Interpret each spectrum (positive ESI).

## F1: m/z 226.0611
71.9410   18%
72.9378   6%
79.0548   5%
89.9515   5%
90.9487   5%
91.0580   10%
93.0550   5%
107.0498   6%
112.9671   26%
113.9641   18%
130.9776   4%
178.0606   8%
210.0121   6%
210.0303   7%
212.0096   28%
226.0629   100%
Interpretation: By mass alone: 93.0550 C3H9O3+, 79.0548 C6H7+. No confident formula. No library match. RT 0.2 min.

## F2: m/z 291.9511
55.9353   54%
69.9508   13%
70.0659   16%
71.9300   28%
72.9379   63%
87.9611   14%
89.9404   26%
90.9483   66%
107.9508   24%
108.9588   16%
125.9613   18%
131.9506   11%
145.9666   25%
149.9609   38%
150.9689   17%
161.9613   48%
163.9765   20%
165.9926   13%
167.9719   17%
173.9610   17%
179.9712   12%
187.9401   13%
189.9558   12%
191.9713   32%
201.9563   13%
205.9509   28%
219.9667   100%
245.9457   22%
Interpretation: Likely inorganic or metal-containing ion. RT 0.3 min.

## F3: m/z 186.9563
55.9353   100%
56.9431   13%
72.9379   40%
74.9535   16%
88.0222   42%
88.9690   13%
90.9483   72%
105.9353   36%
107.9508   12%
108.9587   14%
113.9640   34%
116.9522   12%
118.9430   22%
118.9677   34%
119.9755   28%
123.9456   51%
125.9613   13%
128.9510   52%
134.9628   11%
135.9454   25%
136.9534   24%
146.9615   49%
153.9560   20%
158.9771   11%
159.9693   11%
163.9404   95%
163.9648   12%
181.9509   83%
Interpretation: Likely inorganic or metal-containing ion. RT 0.2 min.

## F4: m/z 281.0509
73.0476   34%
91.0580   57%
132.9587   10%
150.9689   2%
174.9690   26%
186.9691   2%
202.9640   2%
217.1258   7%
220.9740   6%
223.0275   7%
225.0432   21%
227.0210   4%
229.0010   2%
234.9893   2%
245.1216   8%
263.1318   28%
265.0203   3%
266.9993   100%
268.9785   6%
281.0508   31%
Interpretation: Likely siloxane background ion. RT 0.2 min.

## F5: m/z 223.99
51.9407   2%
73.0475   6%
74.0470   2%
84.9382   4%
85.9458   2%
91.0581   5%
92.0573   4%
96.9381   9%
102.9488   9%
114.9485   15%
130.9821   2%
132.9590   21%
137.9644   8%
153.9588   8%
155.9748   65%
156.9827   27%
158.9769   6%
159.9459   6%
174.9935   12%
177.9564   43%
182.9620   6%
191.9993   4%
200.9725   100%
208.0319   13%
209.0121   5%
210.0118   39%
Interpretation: Likely inorganic or metal-containing ion. RT 0.2 min.

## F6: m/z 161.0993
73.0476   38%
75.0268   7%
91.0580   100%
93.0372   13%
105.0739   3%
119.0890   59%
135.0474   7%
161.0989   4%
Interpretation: No confident formula. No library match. RT 0.2 min.

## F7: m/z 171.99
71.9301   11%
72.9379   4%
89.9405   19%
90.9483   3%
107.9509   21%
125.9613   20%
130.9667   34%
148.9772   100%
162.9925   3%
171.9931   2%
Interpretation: Likely inorganic or metal-containing ion. RT 0.2 min.

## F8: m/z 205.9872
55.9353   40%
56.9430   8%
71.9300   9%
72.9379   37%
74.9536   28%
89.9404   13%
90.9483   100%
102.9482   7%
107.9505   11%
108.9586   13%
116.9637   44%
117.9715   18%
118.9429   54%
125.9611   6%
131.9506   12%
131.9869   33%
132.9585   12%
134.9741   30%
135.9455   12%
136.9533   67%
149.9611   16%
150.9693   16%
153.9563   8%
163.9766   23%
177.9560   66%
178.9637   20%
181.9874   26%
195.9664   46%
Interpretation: Likely inorganic or metal-containing ion. RT 0.2 min.

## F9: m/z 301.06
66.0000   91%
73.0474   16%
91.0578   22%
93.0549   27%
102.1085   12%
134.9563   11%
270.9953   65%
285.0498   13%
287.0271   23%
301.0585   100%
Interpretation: Likely inorganic or metal-containing ion. This scan alone may not settle the call. RT 0.2 min.

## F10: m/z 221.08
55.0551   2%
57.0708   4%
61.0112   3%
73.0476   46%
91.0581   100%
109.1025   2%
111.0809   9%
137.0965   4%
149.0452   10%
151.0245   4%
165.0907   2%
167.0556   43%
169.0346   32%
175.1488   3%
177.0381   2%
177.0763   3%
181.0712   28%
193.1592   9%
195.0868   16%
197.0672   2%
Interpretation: By mass alone: 111.0809 C7H11O+. No confident formula. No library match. RT 0.1 min.

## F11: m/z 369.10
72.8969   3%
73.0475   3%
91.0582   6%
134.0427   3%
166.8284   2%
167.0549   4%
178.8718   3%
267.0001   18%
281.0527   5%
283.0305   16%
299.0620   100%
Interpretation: Likely siloxane background ion. RT 0.1 min.

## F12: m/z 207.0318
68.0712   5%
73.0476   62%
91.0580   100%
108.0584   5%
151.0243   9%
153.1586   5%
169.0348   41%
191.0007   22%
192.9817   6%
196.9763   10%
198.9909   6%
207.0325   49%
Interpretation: Likely metal adduct ion. RT 0.0 min.

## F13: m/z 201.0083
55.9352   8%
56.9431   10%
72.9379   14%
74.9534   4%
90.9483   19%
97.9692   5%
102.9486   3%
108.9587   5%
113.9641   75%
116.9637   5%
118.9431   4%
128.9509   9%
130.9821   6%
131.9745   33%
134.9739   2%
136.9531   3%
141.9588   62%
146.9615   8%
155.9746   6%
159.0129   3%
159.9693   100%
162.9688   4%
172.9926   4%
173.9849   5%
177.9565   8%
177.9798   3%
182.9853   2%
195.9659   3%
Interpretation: Likely inorganic or metal-containing ion. RT 0.2 min.

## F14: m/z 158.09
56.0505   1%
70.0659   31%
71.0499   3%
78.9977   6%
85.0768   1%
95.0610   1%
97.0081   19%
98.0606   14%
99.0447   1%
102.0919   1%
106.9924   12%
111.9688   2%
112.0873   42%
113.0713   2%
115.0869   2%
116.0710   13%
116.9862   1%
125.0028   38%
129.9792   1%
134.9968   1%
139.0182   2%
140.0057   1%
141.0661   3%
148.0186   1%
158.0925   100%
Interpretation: No confident formula. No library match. RT 0.3 min.

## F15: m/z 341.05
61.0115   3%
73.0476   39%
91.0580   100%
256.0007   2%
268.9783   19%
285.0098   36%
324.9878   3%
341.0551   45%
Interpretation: Likely metal adduct ion. RT 0.1 min.

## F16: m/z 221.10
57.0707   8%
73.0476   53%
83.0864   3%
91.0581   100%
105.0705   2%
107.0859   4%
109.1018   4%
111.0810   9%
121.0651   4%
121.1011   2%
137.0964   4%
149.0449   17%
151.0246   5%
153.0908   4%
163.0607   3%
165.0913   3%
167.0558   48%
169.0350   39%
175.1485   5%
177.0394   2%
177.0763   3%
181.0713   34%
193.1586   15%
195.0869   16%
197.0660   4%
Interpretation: By mass alone: 149.0449 C5H9O5+, 111.0810 C7H11O+. No confident formula. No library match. RT 0.1 min.

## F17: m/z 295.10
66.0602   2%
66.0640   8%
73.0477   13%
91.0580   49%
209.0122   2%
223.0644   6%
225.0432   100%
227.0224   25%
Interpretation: Likely siloxane background ion. RT 0.0 min.

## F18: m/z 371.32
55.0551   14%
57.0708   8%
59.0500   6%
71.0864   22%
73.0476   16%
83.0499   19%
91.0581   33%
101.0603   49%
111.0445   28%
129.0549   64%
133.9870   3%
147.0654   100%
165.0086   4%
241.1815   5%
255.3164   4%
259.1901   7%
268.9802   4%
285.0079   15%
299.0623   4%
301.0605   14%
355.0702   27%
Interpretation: By mass alone: 147.0654 C6H11O4+, 129.0549 C6H9O3+, 111.0445 C6H7O2+, 101.0603 C5H9O2+. No confident formula. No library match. RT 0.1 min.

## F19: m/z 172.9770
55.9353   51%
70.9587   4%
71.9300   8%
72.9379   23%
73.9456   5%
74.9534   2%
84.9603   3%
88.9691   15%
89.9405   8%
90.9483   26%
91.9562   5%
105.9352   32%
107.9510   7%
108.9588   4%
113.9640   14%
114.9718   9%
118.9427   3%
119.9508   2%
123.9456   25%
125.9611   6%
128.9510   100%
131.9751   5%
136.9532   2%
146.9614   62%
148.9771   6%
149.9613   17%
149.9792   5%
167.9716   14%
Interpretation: Likely inorganic or metal-containing ion. RT 0.2 min.

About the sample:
Species: Epicoccum nigrum
MS platform: Q Exactive Plus
Preparation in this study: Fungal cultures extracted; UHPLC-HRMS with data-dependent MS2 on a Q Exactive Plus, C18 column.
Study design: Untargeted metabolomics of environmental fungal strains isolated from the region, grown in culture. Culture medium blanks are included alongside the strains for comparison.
Method: UHPLC-HRMS ddMS2 C18 Q Exactive Plus
Dataset: environmental fungi dataset 01
